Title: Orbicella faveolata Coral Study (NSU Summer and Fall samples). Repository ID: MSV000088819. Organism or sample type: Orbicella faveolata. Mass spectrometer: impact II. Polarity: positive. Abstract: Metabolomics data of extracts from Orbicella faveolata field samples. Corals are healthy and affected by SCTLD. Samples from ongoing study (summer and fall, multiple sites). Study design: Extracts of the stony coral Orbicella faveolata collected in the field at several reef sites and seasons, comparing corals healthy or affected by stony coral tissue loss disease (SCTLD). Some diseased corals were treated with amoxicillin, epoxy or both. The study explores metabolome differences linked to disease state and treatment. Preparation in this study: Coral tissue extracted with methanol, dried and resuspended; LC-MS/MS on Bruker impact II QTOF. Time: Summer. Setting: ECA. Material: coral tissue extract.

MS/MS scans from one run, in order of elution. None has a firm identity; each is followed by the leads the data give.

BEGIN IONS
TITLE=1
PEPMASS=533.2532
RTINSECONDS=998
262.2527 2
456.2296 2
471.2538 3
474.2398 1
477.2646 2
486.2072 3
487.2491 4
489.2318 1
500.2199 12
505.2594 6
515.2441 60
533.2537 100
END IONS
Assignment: Likely formula C33H32N4O3 ([M+H]+, ion C33H33N4O3+). Class: Tetrapyrroles and derivatives. (p = 0.80).
Peak formulas, by exact mass: 533.2537 = C33H33N4O3+ (precursor); 515.2441 = C33H31N4O2+ (H2O lost); 505.2594 = C32H33N4O2+ (CO lost); 500.2199 = C32H28N4O2+•; 487.2491 = C32H31N4O+ (CH2O2 lost); 477.2646 = C31H33N4O+ (C2O2 lost); 471.2538 = C32H31N4+ (CH2O3 lost)

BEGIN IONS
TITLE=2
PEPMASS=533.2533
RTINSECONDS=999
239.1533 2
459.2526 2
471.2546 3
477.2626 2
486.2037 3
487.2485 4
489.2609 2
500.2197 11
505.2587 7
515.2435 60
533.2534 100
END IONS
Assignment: Likely formula C33H32N4O3 ([M+H]+, ion C33H33N4O3+). (p = 0.80).
Peak formulas, by exact mass: 533.2534 = C33H33N4O3+ (precursor); 515.2435 = C33H31N4O2+ (H2O lost); 505.2587 = C32H33N4O2+ (CO lost); 500.2197 = C32H28N4O2+•; 487.2485 = C32H31N4O+ (CH2O2 lost); 471.2546 = C32H31N4+ (CH2O3 lost)

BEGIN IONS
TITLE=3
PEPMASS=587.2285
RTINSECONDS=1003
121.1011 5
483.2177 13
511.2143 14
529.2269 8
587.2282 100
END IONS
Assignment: Best ion formula, uncertain: C25H40NaO14+. This scan alone may not settle the call. (p = 0.80).
Peak formulas, by exact mass: 587.2282 = C25H40NaO14+ (precursor); 511.2143 = C23H36NaO11+ (C2H4O3 lost); 121.1011 = C9H13+
